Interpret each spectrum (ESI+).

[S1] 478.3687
183.0402 8 C5H12O5P+
258.1495 4
312.1926 17 C13H31NO5P+
313.1942 5
326.2111 18
327.2168 19
328.2188 5
337.2703 22
338.2802 6 C17H41NO3P+
340.2265 6 C15H35NO5P+
344.1824 6
359.2095 5
476.3519 4
478.3673 100 C25H53NO5P+ (precursor)
Which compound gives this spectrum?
Best ion formula, uncertain: C25H53NO5P+. Another ion of the same compound would help confirm this. tR 7.5 min.

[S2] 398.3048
174.1269 17 C12H16N+
228.1724 4 C16H22N+
233.1406 9
246.1483 10 C15H20NO2+
258.1493 7 C16H20NO2+
260.1645 39 C16H22NO2+
261.1660 7
286.1780 7 C18H24NO2+
310.2527 4 C22H32N+ loss of C4H8O2
312.2672 11 C22H34N+ loss of C4H6O2
314.2103 16 C20H28NO2+ loss of C6H12
315.2178 4
396.2940 8
398.3054 100 C26H40NO2+ (precursor)
Which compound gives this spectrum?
Best ion formula, uncertain: C26H40NO2+. tR 6.6 min.

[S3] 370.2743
146.0955 20 C10H12N+
147.1028 8
200.1425 7 C14H18N+
214.1580 24 C15H20N+
215.1655 13
232.1320 28 C14H18NO2+
233.1379 9
242.1894 19 C17H24N+
284.2369 21 C20H30N+ loss of C4H6O2
286.1796 37 C18H24NO2+ loss of C6H12
287.1826 7
300.1955 14 C19H26NO2+ loss of C5H10
301.2022 26
370.2740 100 C24H36NO2+ (precursor)
What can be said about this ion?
Best ion formula, uncertain: C24H36NO2+. tR 6.1 min.

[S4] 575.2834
135.1161 5 C10H15+
147.0446 3
203.0529 2
203.1063 6 C13H15O2+
221.1156 4
337.1608 3
353.1566 5
355.1727 100
356.1757 20
357.1849 8 C16H30NaO7+
421.1481 2
572.3597 4
575.2847 30 C29H44NaO10+ (precursor)
What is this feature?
Best ion formula, uncertain: C29H44NaO10+. tR 6.1 min.

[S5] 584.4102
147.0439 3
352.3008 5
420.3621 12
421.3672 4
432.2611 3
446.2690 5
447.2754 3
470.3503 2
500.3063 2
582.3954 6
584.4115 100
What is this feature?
Candidate ion formulas, none certain: C39H54NO3+ (93% of fragment height). tR 7.6 min.

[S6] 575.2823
147.0447 3
201.0360 8 C6H10NaO6+
203.0515 8 C6H12NaO6+
218.1171 4
353.1541 5
355.1719 100
356.1743 18
357.1832 4 C16H30NaO7+
421.1461 3
423.1580 3
531.2975 3
572.3197 3
573.3277 2
575.2827 37 C29H44NaO10+ (precursor)
Identity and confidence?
Best ion formula, uncertain: C29H44NaO10+. tR 5.9 min.

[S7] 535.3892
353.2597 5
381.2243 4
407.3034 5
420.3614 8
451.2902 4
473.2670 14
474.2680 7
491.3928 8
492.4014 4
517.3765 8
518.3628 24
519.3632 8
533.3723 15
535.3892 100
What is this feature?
Neutral losses: NH3 to 518.3628, H2O to 517.3765. tR 7.2 min.

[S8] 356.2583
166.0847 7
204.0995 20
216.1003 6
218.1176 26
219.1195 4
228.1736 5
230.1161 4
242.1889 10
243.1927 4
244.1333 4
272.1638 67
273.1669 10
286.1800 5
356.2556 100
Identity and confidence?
Candidate ion formulas, none certain: C23H34NO2+ (80% of fragment height). Top candidate: [M+H]+ of C23H33NO2. If C23H34NO2+: main product ions: 286.1800 C18H24NO2+, 272.1638 C17H22NO2+, 244.1333 C15H18NO2+, 242.1889 C17H24N+, 230.1161 C14H16NO2+, 228.1736 C16H22N+, 218.1176 C13H16NO2+, 216.1003 C13H14NO2+, 204.0995 C12H14NO2+, 166.0847 C9H12NO2+. tR 5.9 min.

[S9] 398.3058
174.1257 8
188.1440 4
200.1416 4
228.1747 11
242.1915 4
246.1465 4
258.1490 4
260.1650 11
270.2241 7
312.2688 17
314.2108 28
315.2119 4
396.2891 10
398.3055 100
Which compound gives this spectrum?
Candidate ion formulas, none certain: C26H40NO2+ (84% of fragment height). If C26H40NO2+: assigned ions: 314.2108 C20H28NO2+, 312.2688 C22H34N+, 260.1650 C16H22NO2+, 258.1490 C16H20NO2+, 246.1465 C15H20NO2+, 242.1915 C17H24N+, 228.1747 C16H22N+, 200.1416 C14H18N+, 188.1440 C13H18N+, 174.1257 C12H16N+. tR 6.4 min.

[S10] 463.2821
81.0704 4
95.0850 7 C7H11+
98.9846 5 H4O4P+
109.1005 5 C8H13+
123.1169 5 C9H15+
127.0151 11 C2H8O4P+
147.1156 3
155.0091 6 C3H8O5P+
183.0403 8 C5H12O5P+
201.0517 6
263.2368 4 C18H31O+
337.2736 100 C21H37O3+
338.2769 25
339.2784 3
What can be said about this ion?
Tentatively CCCCCC=CCC=CCCCCCCCC(=O)OCC(O)COP(=O)(O)OCC or a related isomer (C23H43O7P, [M+H]+). Class: Glycerophospholipids. tR 7.4 min.
Chance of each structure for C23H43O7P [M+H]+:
- CCCCCC=CCC=CCCCCCCCC(=O)OCC(O)COP(=O)(O)OCC, p=41%
- CCCCCC=CCC=CCCCCCCCC(=O)OC(CO)COP(=O)(O)OCC (in silico), p=5%
- something else, p=54%

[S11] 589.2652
109.0288 6 C6H5O2+
127.0370 13 C6H7O3+
135.1158 62 C10H15+
136.1185 7
147.0428 100 C9H7O2+
148.0454 8
165.0553 5 C9H9O3+
175.1091 12 C12H15O+
203.1057 52 C13H15O2+
204.1092 9
221.1163 33 C13H17O3+
291.0872 6 C15H15O6+
373.1826 26 C18H29O8+
587.3852 6
What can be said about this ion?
Best ion formula, uncertain: C31H41O11+. tR 6.2 min.

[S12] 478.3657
127.0160 5
155.0101 9 C3H8O5P+
183.0391 8 C5H12O5P+
258.1476 34
259.1500 6
312.1949 6 C13H31NO5P+
313.1971 3
326.2105 16 C14H33NO5P+
327.2217 11
328.2204 4 C14H35NO5P+
337.2722 24
338.2729 6
344.1890 4
478.3679 100 C25H53NO5P+ (precursor)
What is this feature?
Best ion formula, uncertain: C25H53NO5P+. Another ion of the same compound would help confirm this. tR 7.5 min.

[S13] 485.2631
69.0711 5 C5H9+
81.0704 4
95.0856 7 C7H11+
107.0837 3
109.1004 4
123.1162 3
133.1003 7 C10H13+
147.1164 4
148.9967 100 C2H7NaO4P+
223.0316 5
337.2737 68 C21H37O3+
338.2760 20
359.2556 7 C21H36NaO3+
485.2638 41 C23H43NaO7P+ (precursor)
Which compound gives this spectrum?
Tentatively CCCCCC=CCC=CCCCCCCCC(=O)OCC(O)COP(=O)(O)OCC or a related isomer (C23H43O7P, [M+Na]+). Class: Glycerophospholipids. tR 7.4 min.
Chance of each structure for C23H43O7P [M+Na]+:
- CCCCCC=CCC=CCCCCCCCC(=O)OCC(O)COP(=O)(O)OCC, p=35%
- CCCCCC=CCC=CCCCCCCCC(=O)OCC(O)COP(=O)(OC)OC (in silico), p=7%
- something else, p=58%

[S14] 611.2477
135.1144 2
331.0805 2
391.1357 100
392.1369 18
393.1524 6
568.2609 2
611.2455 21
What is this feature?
Best ion formula, uncertain: C31H40NaO11+. Another ion of the same compound would help confirm this. tR 6.3 min.

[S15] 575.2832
201.0354 4 C6H10NaO6+
203.0526 4
337.1601 2
353.1563 4
355.1725 100
356.1754 18
357.1813 4
423.1657 3
461.2170 2
575.2822 29 C29H44NaO10+ (precursor)
What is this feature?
Best ion formula, uncertain: C29H44NaO10+. tR 6.0 min.

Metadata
Source given for the study: food metagenome
Acquired on: maXis
Material: food and beverage
Extract: ethanol
Method: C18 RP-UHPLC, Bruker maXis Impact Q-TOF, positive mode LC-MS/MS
Project: Global Foodomics dataset 3500
